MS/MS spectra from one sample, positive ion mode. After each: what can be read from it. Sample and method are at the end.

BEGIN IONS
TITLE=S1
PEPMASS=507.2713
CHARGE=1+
507.273 375 precursor
382.258 999 C21H36NO5+
381.275 212 C21H37N2O4+
346.167 114
221.153 734 C14H21O2+
203.143 291 C14H19O+
185.132 198 C14H17+
175.148 219 C13H19+
144.102 289 C7H14NO2+
137.096 94 C9H13O+
126.022 557 C2H8NO3S+
119.086 127 C9H11+
85.028 210 C4H5O2+
60.081 237 C3H10N+
END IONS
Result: Best ion formula, uncertain: C23H43N2O8S+. Confidence 0.51. RT = 241 s

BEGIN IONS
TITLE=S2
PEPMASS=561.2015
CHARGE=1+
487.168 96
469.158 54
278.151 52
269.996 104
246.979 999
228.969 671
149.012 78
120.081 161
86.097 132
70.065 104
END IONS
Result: Fragments with one fitting formula: 120.081 C8H10N+, 86.097 C5H12N+, 70.065 C4H8N+. No formula scored well. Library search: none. RT = 251 s

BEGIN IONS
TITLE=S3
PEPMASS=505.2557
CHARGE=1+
505.254 308 precursor
380.243 999 C21H34NO5+
379.259 233 C21H35N2O4+
219.138 428 C14H19O2+
201.127 515 C14H17O+
183.117 136 C14H15+
173.133 280 C13H17+
144.102 282 C7H14NO2+
135.080 209 C9H11O+
126.022 735 C2H8NO3S+
121.065 184 C8H9O+
86.097 148 C5H12N+
85.028 423 C4H5O2+
60.081 307 C3H10N+
END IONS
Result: Best ion formula, uncertain: C23H41N2O8S+. Confidence 0.54. RT = 233 s

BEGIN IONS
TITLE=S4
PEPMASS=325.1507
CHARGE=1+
281.161 54 C16H22N2NaO+ (loss of CO2)
202.084 999 C10H13NNaO2+
184.073 39
146.058 202 C7H9NNaO+
86.096 46 C5H12N+
END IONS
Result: Ion C17H22N2NaO3+, likely [M+Na]+ of C17H22N2O3; structure open. Confidence 0.73. RT = 243 s

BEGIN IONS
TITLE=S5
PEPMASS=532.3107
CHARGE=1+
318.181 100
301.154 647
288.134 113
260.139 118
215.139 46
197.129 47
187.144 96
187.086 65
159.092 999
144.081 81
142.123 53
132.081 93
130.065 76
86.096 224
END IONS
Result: Fragments with one fitting formula: 159.092 C10H11N2+, 144.081 C10H10N+, 142.123 C8H16NO+, 132.081 C9H10N+, 130.065 C9H8N+, 86.096 C5H12N+. Formula candidates: C27H42N5O6+ 0.35. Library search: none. RT = 236 s

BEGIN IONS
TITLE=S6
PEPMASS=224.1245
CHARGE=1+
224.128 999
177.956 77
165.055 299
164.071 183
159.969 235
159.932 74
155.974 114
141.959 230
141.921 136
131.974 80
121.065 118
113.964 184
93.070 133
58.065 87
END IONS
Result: Fragments with one fitting formula: 58.065 C3H8N+. No formula scored well. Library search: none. RT = 253 s

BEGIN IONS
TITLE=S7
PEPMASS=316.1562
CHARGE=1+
316.157 999 precursor
288.163 673 C14H26NO3S+ (loss of CO)
191.143 227 C13H19O+
191.059 248
190.159 312 C13H20N+
180.174 294 C12H22N+
173.133 368 C13H17+
163.148 376 C12H19+
126.022 530 C2H8NO3S+
109.101 285 C8H13+
107.085 370 C8H11+
95.085 974 C7H11+
93.070 391 C7H9+
81.070 590 C6H9+
END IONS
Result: Best ion formula, uncertain: C15H26NO4S+. Confidence 0.82. RT = 251 s

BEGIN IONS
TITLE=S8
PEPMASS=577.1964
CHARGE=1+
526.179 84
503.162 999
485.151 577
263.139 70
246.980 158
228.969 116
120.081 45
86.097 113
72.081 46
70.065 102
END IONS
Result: Fragments with one fitting formula: 86.097 C5H12N+, 70.065 C4H8N+. Formula candidates: C22H33N4O14+ 0.36. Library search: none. RT = 231 s

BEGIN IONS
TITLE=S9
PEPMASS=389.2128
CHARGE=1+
389.214 600 precursor
297.167 999 C14H26NaO5+ (loss of C3H8O3)
115.037 212 C3H8NaO3+
END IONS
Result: Best ion formula, uncertain: C17H34NaO8+. Confidence 0.59. RT = 237 s

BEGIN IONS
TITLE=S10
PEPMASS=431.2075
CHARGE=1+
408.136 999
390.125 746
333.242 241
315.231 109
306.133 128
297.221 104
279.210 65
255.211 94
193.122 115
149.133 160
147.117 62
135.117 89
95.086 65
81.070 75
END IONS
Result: Fragments with one fitting formula: 149.133 C11H17+, 147.117 C11H15+, 135.117 C10H15+, 95.086 C7H11+, 81.070 C6H9+. No formula scored well. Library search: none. RT = 250 s

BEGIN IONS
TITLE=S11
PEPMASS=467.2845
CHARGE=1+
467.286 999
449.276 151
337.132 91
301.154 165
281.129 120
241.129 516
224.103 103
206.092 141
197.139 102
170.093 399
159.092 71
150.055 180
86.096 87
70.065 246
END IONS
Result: Mass differences fit H2O to 449.276. Formula candidates: C23H39N4O6+ 0.61. Top candidate: [M+H]+ of C23H38N4O6. Assuming C23H39N4O6+: fragment formulas: 449.276 C23H37N4O5+, 241.129 C10H17N4O3+, 224.103 C10H14N3O3+, 206.092 C10H12N3O2+, 197.139 C9H17N4O+, 170.093 C7H12N3O2+, 159.092 C10H11N2+, 150.055 C8H8NO2+, 86.096 C5H12N+, 70.065 C4H8N+. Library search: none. RT = 240 s

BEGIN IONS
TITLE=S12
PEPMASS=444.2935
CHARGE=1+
444.295 999 precursor
426.284 274 C23H40NO6+ (loss of H2O)
367.211 150 C20H31O6+ (loss of C3H11NO)
253.107 669
247.169 133
241.107 146 C12H17O5+
223.169 404 C14H23O2+
151.075 116 C9H11O2+
144.102 131 C7H14NO2+
109.065 109 C7H9O+
99.080 191 C6H11O+
85.028 185 C4H5O2+
60.081 220 C3H10N+
57.034 105 C3H5O+
END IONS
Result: Ion C23H42NO7+, likely [M+H]+ of C23H41NO7; structure open. Confidence 0.78. RT = 258 s

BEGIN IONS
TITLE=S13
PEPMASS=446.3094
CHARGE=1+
446.311 999 precursor
167.107 200 C10H15O2+
149.096 90 C10H13O+
144.102 129 C7H14NO2+
143.070 281 C7H11O3+
139.112 123 C9H15O+
125.060 162 C7H9O2+
121.101 343 C9H13+
99.080 497 C6H11O+
86.096 316 C5H12N+
85.028 934 C4H5O2+
83.086 116 C6H11+
71.086 376 C5H11+
60.081 377 C3H10N+
END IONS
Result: Tentatively the lipid CAR 16:1;O3 (C23H43NO7, [M+H]+). Confidence 0.77. RT = 224 s

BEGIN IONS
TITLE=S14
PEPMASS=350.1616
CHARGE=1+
332.152 121 C15H26NO5S+ (loss of H2O)
314.142 57 C15H24NO4S+ (loss of 2 H2O)
304.158 191 C14H26NO4S+ (loss of CH2O2)
243.159 71 C13H23O4+
207.138 999 C13H19O2+
189.127 264 C13H17O+
179.143 206 C12H19O+
171.117 96 C13H15+
161.132 810 C12H17+
147.117 70 C11H15+
126.022 655 C2H8NO3S+
119.086 68 C9H11+
105.070 104 C8H9+
81.070 73 C6H9+
END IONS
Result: Best ion formula, uncertain: C15H28NO6S+. Confidence 0.54. RT = 239 s

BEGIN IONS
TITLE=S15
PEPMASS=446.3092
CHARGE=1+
446.311 539 precursor
428.300 999 C23H42NO6+ (loss of H2O)
267.195 245 C16H27O3+
249.185 408
221.190 231 C15H25O+
203.179 582 C15H23+
151.112 174 C10H15O+
133.101 243 C10H13+
127.112 179 C8H15O+
107.085 369 C8H11+
99.080 726 C6H11O+
85.028 679 C4H5O2+
71.086 415 C5H11+
60.081 503 C3H10N+
END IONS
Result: Tentatively the lipid CAR 16:1;O3 (C23H43NO7, [M+H]+). Confidence 0.66. RT = 245 s

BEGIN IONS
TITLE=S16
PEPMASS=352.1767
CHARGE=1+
334.168 77 C15H28NO5S+ (loss of H2O)
316.157 999 C15H26NO4S+ (loss of 2 H2O)
306.173 48 C14H28NO4S+ (loss of CH2O2)
288.162 134 C14H26NO3S+ (loss of CH2O2 + H2O)
252.195 50 C15H26NO2+ (loss of H4O4S)
226.180 60 C13H24NO2+
209.153 58 C13H21O2+
191.143 52 C13H19O+
181.159 63 C12H21O+
173.132 47 C13H17+
163.148 194 C12H19+
126.022 646 C2H8NO3S+
95.085 135 C7H11+
81.070 69 C6H9+
END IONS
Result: Ion C15H30NO6S+, likely [M+H]+ of C15H29NO6S; structure open. Confidence 0.77. RT = 250 s.
Possible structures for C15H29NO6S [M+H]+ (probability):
  O=C(O)CCCCCCCCCCCC(=O)NCCS(=O)(=O)O (in silico), p=0.13
  not listed, p=0.87

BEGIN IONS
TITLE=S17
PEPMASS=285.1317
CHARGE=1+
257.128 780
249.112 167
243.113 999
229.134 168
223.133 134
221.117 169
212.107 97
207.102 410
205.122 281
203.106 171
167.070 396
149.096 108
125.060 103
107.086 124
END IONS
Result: Mass differences fit 2 H2O to 249.112, CH2O2 + H2O to 221.117. Fragments with one fitting formula: 167.070 C9H11O3+, 149.096 C10H13O+, 125.060 C7H9O2+, 107.086 C8H11+. No formula scored well. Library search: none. RT = 248 s

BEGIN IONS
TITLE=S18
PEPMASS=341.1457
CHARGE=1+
341.147 999 precursor
313.152 105 C16H22N2NaO3+ (loss of CO)
295.142 50 C16H20N2NaO2+ (loss of CH2O2)
217.071 968 C10H12NNaO3+•
147.066 56 C6H11O4+
END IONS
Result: Ion C17H22N2NaO4+, likely [M+Na]+ of C17H22N2O4; structure open. This ion alone may not settle the call. Confidence 0.89. RT = 242 s

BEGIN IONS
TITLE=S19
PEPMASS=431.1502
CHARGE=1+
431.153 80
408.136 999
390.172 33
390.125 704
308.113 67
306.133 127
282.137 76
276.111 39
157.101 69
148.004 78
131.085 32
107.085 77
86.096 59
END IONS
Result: Fragments with one fitting formula: 157.101 C12H13+, 107.085 C8H11+, 86.096 C5H12N+. No formula scored well. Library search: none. RT = 252 s

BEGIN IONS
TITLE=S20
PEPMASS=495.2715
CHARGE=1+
495.273 412 precursor
370.258 999 C20H36NO5+
334.168 130 C15H28NO5S+
316.157 283 C15H26NO4S+
245.175 219 C13H25O4+
209.153 171 C13H21O2+
206.081 120 C11H12NO3+
191.143 115 C13H19O+
163.148 203 C12H19+
144.102 142 C7H14NO2+
126.022 361 C2H8NO3S+
95.085 216 C7H11+
85.028 235 C4H5O2+
60.081 154 C3H10N+
END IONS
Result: Ion C22H43N2O8S+, likely [M+H]+ of C22H42N2O8S; structure open. Confidence 0.83. RT = 232 s.
Possible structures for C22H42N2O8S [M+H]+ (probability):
  C[N+](C)(C)CC(CC(=O)[O-])OC(=O)CCCCCCCCCCCC(=O)NCCS(=O)(=O)O (in silico), p=0.21
  not listed, p=0.79

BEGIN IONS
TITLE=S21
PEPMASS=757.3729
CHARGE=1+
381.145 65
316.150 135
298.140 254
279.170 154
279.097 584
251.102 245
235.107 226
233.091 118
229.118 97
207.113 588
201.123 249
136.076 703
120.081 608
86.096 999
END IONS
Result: Fragments with one fitting formula: 136.076 C8H10NO+, 120.081 C8H10N+, 86.096 C5H12N+. Formula candidates: C36H57N2O15+ 0.27. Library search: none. RT = 244 s

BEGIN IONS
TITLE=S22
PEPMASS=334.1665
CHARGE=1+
316.157 999 C15H26NO4S+ (loss of H2O)
298.146 87 C15H24NO3S+ (loss of 2 H2O)
288.162 317 C14H26NO3S+ (loss of CH2O2)
252.196 112 C15H26NO2+ (loss of H2O3S)
191.143 85 C13H19O+
190.159 120 C13H20N+
173.132 101 C13H17+
163.148 315 C12H19+
149.133 105 C11H17+
126.022 903 C2H8NO3S+
107.086 159 C8H11+
95.085 257 C7H11+
93.070 125 C7H9+
81.070 206 C6H9+
END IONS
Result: Best ion formula, uncertain: C15H28NO5S+. Confidence 0.54. RT = 251 s

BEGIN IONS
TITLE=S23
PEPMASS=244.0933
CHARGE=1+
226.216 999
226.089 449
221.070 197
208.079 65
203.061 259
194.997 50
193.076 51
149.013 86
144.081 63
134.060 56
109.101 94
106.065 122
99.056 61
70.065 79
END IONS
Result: The ion is C12H15NNaO3+. This ion alone may not settle the call. RT = 241 s

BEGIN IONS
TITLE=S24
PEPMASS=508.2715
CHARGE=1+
387.252 257 C24H35O4+
369.242 999 C24H33O3+
351.231 104 C24H31O2+
333.220 56 C24H29O+
311.200 259 C21H27O2+
293.189 35
173.096 45 C12H13O+
155.085 64 C12H11+
END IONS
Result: Best ion formula, uncertain: C27H42NO6S+. Confidence 0.67. RT = 249 s

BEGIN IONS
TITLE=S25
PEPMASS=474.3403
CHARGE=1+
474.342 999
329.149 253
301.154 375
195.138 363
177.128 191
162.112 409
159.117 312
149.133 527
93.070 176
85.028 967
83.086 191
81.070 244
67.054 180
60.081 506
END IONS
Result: Formula candidates: C25H48NO7+ 0.61. Assuming C25H48NO7+: peaks explained: 195.138 C12H19O2+, 177.128 C12H17O+, 162.112 C7H16NO3+, 159.117 C12H15+, 149.133 C11H17+, 93.070 C7H9+, 85.028 C4H5O2+, 83.086 C6H11+, 81.070 C6H9+, 67.054 C5H7+. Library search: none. RT = 258 s

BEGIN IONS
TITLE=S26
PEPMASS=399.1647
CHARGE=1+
376.130 103
358.121 85
267.109 62
266.107 250
248.096 56
229.155 35
195.076 999 C9H11N2O3+
182.049 55
153.066 41 C7H9N2O2+
125.071 63 C6H9N2O+
124.076 57 C7H10NO+
86.096 102 C5H12N+
85.028 39
70.065 63 C4H8N+
END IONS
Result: Best ion formula, uncertain: C20H23N4O5+. Confidence 0.61. RT = 220 s

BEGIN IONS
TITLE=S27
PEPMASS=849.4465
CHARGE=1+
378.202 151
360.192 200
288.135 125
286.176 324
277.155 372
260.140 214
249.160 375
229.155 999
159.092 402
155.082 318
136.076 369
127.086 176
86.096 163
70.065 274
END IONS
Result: Fragments with one fitting formula: 159.092 C10H11N2+, 155.082 C7H11N2O2+, 136.076 C8H10NO+, 127.086 C6H11N2O+, 86.096 C5H12N+, 70.065 C4H8N+. No formula scored well. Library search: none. RT = 248 s

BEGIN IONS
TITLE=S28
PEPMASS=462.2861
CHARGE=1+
189.112 44 C9H17O4+
187.086 35
150.058 999 C5H12NO2S+
133.032 478 C5H9O2S+
125.096 64 C8H13O+
104.053 393 C4H10NS+
102.055 39
99.080 40 C6H11O+
97.101 45 C7H13+
86.097 42 C5H12N+
71.086 38
56.050 88 C3H6N+
END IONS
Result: Best ion formula, uncertain: C23H44NO6S+. Confidence 0.72. RT = 229 s

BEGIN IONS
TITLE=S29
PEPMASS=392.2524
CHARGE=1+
345.217 41 C20H29N2O3+ (loss of CH5NO)
279.170 85 C15H23N2O3+
233.165 94 C14H21N2O+
199.180 288 C11H23N2O+
166.086 39
120.081 263 C8H10N+
86.096 999 C5H12N+
84.081 360 C5H10N+
END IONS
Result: [M+H]+ of C21H33N3O4; a weak lead is Leu-Phe-Ile, CCC(C)C(NC(=O)C(Cc1ccccc1)NC(=O)C(N)CC(C)C)C(=O)O or something close to it. Confidence 0.52. RT = 228 s.
Possible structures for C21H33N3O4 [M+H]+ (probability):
  Ile-Phe-Ile, CCC(C)C(N)C(=O)NC(Cc1ccccc1)C(=O)NC(C(=O)O)C(C)CC, p=0.09
  Leu-Phe-Ile, CCC(C)C(NC(=O)C(Cc1ccccc1)NC(=O)C(N)CC(C)C)C(=O)O, p=0.07
  Leu-Phe-Leu, CC(C)CC(N)C(=O)NC(Cc1ccccc1)C(=O)NC(CC(C)C)C(=O)O, p=0.05
  Ile-Phe-Leu, CCC(C)C(N)C(=O)NC(Cc1ccccc1)C(=O)NC(CC(C)C)C(=O)O, p=0.03
  not listed, p=0.76

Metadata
Sample origin: Panthera tigris
Mass spectrometer: Q Exactive
This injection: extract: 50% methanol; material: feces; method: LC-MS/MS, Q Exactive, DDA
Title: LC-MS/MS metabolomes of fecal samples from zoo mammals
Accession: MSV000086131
